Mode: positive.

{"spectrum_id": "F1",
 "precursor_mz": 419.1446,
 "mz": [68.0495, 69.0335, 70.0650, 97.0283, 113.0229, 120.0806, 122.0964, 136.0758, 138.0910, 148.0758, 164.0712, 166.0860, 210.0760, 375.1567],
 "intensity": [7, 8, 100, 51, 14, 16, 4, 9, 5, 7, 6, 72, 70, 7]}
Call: Possibly a dimer of the ion at 210.0760. Candidate ion formulas, none certain: C20H23N2O8+ (score 0.82, explains 90%). Top candidate: [M+H]+ of C20H22N2O8. Assuming C20H23N2O8+: main product ions: 210.0760 C10H12NO4+, 166.0860 C9H12NO2+, 164.0712 C9H10NO2+, 148.0758 C9H10NO+, 138.0910 C8H12NO+, 136.0758 C8H10NO+, 122.0964 C8H12N+, 120.0806 C8H10N+, 113.0229 C5H5O3+, 97.0283 C5H5O2+, 70.0650 C4H8N+, 69.0335 C4H5O+, 68.0495 C4H6N+. Elutes at 6.2 min. CE 50.

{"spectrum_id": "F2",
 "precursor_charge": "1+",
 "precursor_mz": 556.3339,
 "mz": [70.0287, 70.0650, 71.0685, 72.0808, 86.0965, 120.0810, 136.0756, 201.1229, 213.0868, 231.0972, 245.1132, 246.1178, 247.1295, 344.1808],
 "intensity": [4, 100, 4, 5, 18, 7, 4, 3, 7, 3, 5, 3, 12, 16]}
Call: C26H46N5O8+; most likely C26H45N5O8 as [M+H]+. No structure assigned. Elutes at 6.2 min. CE 50.
Assigned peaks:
  70.0650 C4H8N+
  72.0808 C4H10N+
  86.0965 C5H12N+
  120.0810 C8H10N+
  213.0868 C9H13N2O4+
  245.1132 C10H17N2O5+
  247.1295 C10H19N2O5+
  344.1808 C15H26N3O6+

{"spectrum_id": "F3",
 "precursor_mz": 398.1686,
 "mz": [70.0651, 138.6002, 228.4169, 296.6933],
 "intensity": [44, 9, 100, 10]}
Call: The ion is C16H29KN3O6+. This ion alone may not settle the call. Some main peaks are unassigned, so the spectrum may be mixed. Elutes at 6.2 min. CE 50.

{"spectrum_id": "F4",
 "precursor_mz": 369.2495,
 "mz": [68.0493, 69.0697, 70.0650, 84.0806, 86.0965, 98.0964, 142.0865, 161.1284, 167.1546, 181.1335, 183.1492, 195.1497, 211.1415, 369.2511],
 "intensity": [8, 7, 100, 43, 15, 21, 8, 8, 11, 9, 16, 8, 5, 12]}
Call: Tentative composition C18H33N4O4+. Elutes at 6.2 min. CE 50.
Assigned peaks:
  68.0493 C4H6N+
  69.0697 C5H9+
  70.0650 C4H8N+
  84.0806 C5H10N+
  86.0965 C5H12N+
  98.0964 C6H12N+
  142.0865 C7H12NO2+
  161.1284 C7H17N2O2+
  167.1546 C10H19N2+
  181.1335 C10H17N2O+
  183.1492 C10H19N2O+
  195.1497 C11H19N2O+
  369.2511 C18H33N4O4+ precursor

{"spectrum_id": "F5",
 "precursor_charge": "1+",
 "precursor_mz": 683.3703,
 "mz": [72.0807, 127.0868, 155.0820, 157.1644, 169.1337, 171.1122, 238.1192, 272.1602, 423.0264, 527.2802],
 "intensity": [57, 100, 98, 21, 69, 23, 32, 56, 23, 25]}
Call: By mass alone: 171.1122 C8H15N2O2+, 169.1337 C9H17N2O+, 127.0868 C6H11N2O+, 72.0807 C4H10N+. Elutes at 6.2 min. CE 50.

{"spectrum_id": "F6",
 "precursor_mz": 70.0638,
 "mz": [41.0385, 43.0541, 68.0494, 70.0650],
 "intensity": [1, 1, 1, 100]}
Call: Tentative composition C4H8N+. Elutes at 6.2 min. CE 50.
Assigned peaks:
  41.0385 C3H5+ loss of CH3N
  43.0541 C3H7+ loss of HCN
  70.0650 C4H8N+ precursor

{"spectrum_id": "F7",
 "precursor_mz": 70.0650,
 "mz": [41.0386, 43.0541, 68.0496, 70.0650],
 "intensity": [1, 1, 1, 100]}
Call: The ion is C4H8N+. Elutes at 6.3 min. CE 50.
Assigned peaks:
  41.0386 C3H5+ loss of CH3N
  43.0541 C3H7+ loss of HCN
  70.0650 C4H8N+ precursor

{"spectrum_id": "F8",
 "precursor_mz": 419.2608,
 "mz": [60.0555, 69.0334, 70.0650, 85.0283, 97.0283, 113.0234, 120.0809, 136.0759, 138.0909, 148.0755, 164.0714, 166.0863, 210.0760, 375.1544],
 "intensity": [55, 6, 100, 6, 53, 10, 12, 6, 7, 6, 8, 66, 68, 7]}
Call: By mass alone: 166.0863 C9H12NO2+, 138.0909 C8H12NO+, 136.0759 C8H10NO+, 120.0809 C8H10N+, 113.0234 C5H5O3+, 97.0283 C5H5O2+, 85.0283 C4H5O2+, 70.0650 C4H8N+, 69.0334 C4H5O+. Commonly read as 70.0650 (proline immonium), though other structures fit. The spectrum may be mixed. Elutes at 6.3 min. CE 50.

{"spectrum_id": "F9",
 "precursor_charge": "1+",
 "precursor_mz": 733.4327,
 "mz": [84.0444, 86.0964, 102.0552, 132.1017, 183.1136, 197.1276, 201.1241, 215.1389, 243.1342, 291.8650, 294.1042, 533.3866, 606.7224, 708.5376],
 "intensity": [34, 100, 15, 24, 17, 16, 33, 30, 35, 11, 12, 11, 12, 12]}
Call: By mass alone: 132.1017 C6H14NO2+, 102.0552 C4H8NO2+, 86.0964 C5H12N+, 84.0444 C4H6NO+. Commonly read as 86.0964 (leucine or isoleucine immonium), 84.0444 (glutamate or glutamine fragment), though other structures fit. Elutes at 6.3 min. CE 50.

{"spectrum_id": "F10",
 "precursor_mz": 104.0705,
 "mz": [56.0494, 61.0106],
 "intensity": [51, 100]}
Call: C4H10NO2+; most likely C4H9NO2 as [M+H]+. No structure assigned. Some main peaks are unassigned, so the spectrum may be mixed. The spectrum may be mixed. Elutes at 6.3 min. CE 50.

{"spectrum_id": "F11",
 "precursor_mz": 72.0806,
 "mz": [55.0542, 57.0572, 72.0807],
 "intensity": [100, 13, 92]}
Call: The ion is C4H10N+. Elutes at 6.3 min. CE 50.
Assigned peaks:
  55.0542 C4H7+ loss of NH3
  72.0807 C4H10N+ precursor

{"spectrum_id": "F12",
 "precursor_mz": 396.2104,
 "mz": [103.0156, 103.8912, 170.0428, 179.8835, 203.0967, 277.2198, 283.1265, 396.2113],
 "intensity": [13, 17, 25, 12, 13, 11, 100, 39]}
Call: Tentative composition C17H31N3NaO6+. This scan alone may not settle the call. Elutes at 6.3 min. CE 50.
Assigned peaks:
  103.0156 C5H4NaO+
  170.0428 C5H9NNaO4+
  283.1265 C11H20N2NaO5+
  396.2113 C17H31N3NaO6+ precursor
Possible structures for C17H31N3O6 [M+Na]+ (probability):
  CC(C)CC(N)C(=O)N1CCCC1C(=O)NC(C)C(=O)OCC(O)CO (in silico) (5%)
  Leu-Leu-Glu, CC(C)CC(N)C(=O)NC(CC(C)C)C(=O)NC(CCC(=O)O)C(=O)O (5%)
  something else (90%)

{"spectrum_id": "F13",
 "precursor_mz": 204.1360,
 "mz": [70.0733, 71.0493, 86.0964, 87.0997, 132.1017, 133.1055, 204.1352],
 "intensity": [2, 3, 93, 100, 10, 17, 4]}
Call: By mass alone: 132.1017 C6H14NO2+, 86.0964 C5H12N+. Commonly read as 86.0964 (leucine or isoleucine immonium), though other structures fit. The spectrum may be mixed. Elutes at 6.3 min. CE 50.

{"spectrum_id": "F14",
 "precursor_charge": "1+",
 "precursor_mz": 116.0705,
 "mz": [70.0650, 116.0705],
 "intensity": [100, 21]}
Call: [M+H]+ of C5H9NO2, probably Proline, O=C(O)C1CCCN1. Likely class: Carboxylic acids and derivatives. This scan alone may not settle the call. Elutes at 6.3 min. CE 50.
Assigned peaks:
  70.0650 C4H8N+ pyrrolinium (proline/pyrrolidine immonium)
  116.0705 C5H10NO2+ precursor
Possible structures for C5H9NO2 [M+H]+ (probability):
  Proline, O=C(O)C1CCCN1 (84%)
  something else (16%)

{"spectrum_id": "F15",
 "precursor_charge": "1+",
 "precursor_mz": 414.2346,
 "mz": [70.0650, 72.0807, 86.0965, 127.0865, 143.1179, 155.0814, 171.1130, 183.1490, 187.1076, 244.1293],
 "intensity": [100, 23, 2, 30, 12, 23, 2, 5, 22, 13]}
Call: [M+H]+ of C18H31N5O6; a weak lead is CC(N)C(=O)NC(C(=O)NCC(=O)N1CCCC1C(=O)NC(C)C(=O)O)C(C)C or something close to it. Likely class: Polypeptides. Elutes at 6.3 min. CE 50.
Assigned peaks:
  70.0650 C4H8N+
  72.0807 C4H10N+
  127.0865 C6H11N2O+
  143.1179 C7H15N2O+
  155.0814 C7H11N2O2+
  183.1490 C10H19N2O+
  187.1076 C8H15N2O3+
  244.1293 C10H18N3O4+
Possible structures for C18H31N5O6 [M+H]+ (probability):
  CC(N)C(=O)NC(C(=O)NCC(=O)N1CCCC1C(=O)NC(C)C(=O)O)C(C)C (39%)
  CC(NC(=O)C1CCCN1C(=O)CNC(=O)C(C)NC(=O)C(N)C(C)C)C(=O)O (in silico) (3%)
  something else (58%)

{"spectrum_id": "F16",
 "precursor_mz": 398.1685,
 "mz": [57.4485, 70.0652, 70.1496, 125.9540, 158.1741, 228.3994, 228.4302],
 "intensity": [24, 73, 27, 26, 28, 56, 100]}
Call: The ion is C16H29KN3O6+. This ion alone may not settle the call. Some main peaks are unassigned, so the spectrum may be mixed. Elutes at 6.3 min. CE 50.

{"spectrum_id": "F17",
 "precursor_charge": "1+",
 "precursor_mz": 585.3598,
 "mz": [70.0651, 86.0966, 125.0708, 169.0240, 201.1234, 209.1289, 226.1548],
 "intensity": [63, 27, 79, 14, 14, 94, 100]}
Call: By mass alone: 169.0240 C6H5N2O4+, 125.0708 C6H9N2O+, 86.0966 C5H12N+, 70.0651 C4H8N+. Commonly read as 86.0966 (leucine or isoleucine immonium), 70.0651 (proline immonium), though other structures fit. Elutes at 6.3 min. CE 50.

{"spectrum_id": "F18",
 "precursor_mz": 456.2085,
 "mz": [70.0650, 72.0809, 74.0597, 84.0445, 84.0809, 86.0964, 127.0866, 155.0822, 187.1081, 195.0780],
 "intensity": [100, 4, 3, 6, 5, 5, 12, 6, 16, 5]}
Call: Tentative composition C19H30N5O8+. Elutes at 6.3 min. CE 50.
Assigned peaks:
  70.0650 C4H8N+
  84.0445 C4H6NO+
  84.0809 C5H10N+
  86.0964 C5H12N+
  127.0866 C6H11N2O+
  155.0822 C7H11N2O2+
  187.1081 C8H15N2O3+

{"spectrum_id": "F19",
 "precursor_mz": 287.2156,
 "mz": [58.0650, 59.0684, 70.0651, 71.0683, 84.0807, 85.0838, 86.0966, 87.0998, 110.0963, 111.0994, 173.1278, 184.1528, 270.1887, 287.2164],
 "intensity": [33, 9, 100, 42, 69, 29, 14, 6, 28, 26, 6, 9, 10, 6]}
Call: C14H28N3O3+; most likely C14H27N3O3 as [M+H]+. No structure assigned. Likely class: Carboxylic acids and derivatives. The selected precursor is its M+1 isotope peak. Elutes at 6.3 min. CE 50.

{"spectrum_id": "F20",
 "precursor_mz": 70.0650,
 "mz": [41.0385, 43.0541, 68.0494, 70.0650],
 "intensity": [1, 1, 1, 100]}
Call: The ion is C4H8N+. Elutes at 6.3 min. CE 50.
Assigned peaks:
  41.0385 C3H5+ loss of CH3N
  43.0541 C3H7+ loss of HCN
  70.0650 C4H8N+ precursor

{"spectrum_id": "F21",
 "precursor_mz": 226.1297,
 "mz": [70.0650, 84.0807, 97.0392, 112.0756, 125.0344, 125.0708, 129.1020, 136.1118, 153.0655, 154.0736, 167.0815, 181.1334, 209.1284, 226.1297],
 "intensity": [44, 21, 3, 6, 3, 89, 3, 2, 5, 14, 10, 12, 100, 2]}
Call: By mass alone: 167.0815 C8H11N2O2+, 125.0708 C6H9N2O+, 84.0807 C5H10N+, 70.0650 C4H8N+. Commonly read as 84.0807 (lysine or pipecolate immonium), 70.0650 (proline immonium), though other structures fit. The spectrum may be mixed. Elutes at 6.3 min. CE 50.

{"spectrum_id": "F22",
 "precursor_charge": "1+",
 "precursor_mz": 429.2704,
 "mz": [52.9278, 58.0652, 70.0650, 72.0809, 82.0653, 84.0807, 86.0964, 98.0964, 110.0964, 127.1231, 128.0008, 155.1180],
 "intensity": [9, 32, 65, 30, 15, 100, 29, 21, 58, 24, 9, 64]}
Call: [2M+H]+ of C10H18N2O3; a weak lead is H-Pro-Val-OH, CC(C)C(NC(=O)C1CCCN1)C(=O)O or something close to it. Likely class: Carboxylic acids and derivatives. This ion alone may not settle the call. Elutes at 6.3 min. CE 50.
Assigned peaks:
  58.0652 C3H8N+
  70.0650 C4H8N+
  72.0809 C4H10N+
  82.0653 C5H8N+
  84.0807 C5H10N+
  86.0964 C5H12N+
  98.0964 C6H12N+
  110.0964 C7H12N+
  127.1231 C7H15N2+
  155.1180 C8H15N2O+

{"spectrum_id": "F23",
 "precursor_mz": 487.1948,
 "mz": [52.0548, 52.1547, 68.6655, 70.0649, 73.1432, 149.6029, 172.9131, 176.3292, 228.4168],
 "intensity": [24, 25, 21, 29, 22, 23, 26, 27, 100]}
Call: The ion is C22H32KN4O6+. This ion alone may not settle the call. Some main peaks are unassigned, so the spectrum may be mixed. Elutes at 6.3 min. CE 50.

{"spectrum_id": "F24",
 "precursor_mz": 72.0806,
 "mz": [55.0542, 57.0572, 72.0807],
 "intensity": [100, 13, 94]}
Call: The ion is C4H10N+. Elutes at 6.3 min. CE 50.
Assigned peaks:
  55.0542 C4H7+ loss of NH3
  72.0807 C4H10N+ precursor

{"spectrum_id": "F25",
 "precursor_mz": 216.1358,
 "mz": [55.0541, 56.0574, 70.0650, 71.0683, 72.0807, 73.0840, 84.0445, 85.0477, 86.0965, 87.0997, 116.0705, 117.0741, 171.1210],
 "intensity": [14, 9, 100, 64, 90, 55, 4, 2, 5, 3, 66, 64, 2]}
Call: By mass alone: 116.0705 C5H10NO2+, 72.0807 C4H10N+, 70.0650 C4H8N+, 55.0541 C4H7+. Commonly read as 70.0650 (proline immonium), though other structures fit. The spectrum may be mixed. Elutes at 6.3 min. CE 50.

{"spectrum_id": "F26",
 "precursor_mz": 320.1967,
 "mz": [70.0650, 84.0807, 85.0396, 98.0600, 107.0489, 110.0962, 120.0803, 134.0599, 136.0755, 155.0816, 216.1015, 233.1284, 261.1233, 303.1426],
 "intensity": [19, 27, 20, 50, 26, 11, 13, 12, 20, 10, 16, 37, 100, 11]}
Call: C17H26N3O3+; most likely C17H25N3O3 as [M+H]+. No structure assigned. Likely class: Carboxylic acids and derivatives. This scan alone may not settle the call. The spectrum may be mixed. Elutes at 6.3 min. CE 50.
Assigned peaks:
  70.0650 C4H8N+
  84.0807 C5H10N+
  85.0396 C3H5N2O+
  98.0600 C5H8NO+
  107.0489 C7H7O+
  110.0962 C7H12N+
  120.0803 C8H10N+
  134.0599 C8H8NO+
  136.0755 C8H10NO+
  155.0816 C7H11N2O2+
  216.1015 C13H14NO2+
  233.1284 C13H17N2O2+ loss of C4H9NO
  261.1233 C14H17N2O3+ loss of C3H9N

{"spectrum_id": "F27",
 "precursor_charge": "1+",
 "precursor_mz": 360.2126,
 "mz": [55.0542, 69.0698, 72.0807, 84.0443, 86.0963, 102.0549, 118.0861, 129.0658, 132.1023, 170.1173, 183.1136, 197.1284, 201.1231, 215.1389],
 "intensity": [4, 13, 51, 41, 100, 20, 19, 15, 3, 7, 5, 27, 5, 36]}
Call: [M+H]+ of C16H29N3O6; a weak lead is Glu-Ile-Val, CCC(C)C(NC(=O)C(N)CCC(=O)O)C(=O)NC(C(=O)O)C(C)C or something close to it. Likely class: Polypeptides. Elutes at 6.4 min. CE 50.
Assigned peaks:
  69.0698 C5H9+
  72.0807 C4H10N+
  84.0443 C4H6NO+
  86.0963 C5H12N+
  102.0549 C4H8NO2+
  118.0861 C5H12NO2+
  129.0658 C5H9N2O2+
  170.1173 C9H16NO2+
  183.1136 C9H15N2O2+
  197.1284 C10H17N2O2+
  201.1231 C9H17N2O3+
  215.1389 C10H19N2O3+
Possible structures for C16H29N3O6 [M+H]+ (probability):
  Glu-Ile-Val, CCC(C)C(NC(=O)C(N)CCC(=O)O)C(=O)NC(C(=O)O)C(C)C (34%)
  Glu-Leu-Val, CC(C)CC(NC(=O)C(N)CCC(=O)O)C(=O)NC(C(=O)O)C(C)C (9%)
  something else (57%)

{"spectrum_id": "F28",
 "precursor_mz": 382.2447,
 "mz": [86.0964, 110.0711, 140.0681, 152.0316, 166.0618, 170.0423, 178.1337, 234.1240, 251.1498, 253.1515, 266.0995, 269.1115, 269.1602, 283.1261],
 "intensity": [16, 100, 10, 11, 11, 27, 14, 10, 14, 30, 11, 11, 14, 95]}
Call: [M+H]+ of C18H31N5O4; a weak lead is CCC(C)C(N)C(=O)NC(Cc1cnc[nH]1)C(=O)NC(CC(C)C)C(=O)O or something close to it. The spectrum may be mixed. Elutes at 6.4 min. CE 50.

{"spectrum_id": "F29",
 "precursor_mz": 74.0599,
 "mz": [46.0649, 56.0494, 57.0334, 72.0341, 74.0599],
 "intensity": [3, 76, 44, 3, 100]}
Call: The ion is C3H8NO+. May be an in-source fragment. Elutes at 6.4 min. CE 50.
Assigned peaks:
  46.0649 C2H8N+ loss of CO
  56.0494 C3H6N+ loss of H2O
  57.0334 C3H5O+ loss of NH3
  74.0599 C3H8NO+ precursor

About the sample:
Organism: Escherichia coli
MS platform: Thermo Orbitrap Exploris 240
Strain: clinical isolate
Time: 2 h
Material: culture supernatant
Dose: 4x MIC
Project: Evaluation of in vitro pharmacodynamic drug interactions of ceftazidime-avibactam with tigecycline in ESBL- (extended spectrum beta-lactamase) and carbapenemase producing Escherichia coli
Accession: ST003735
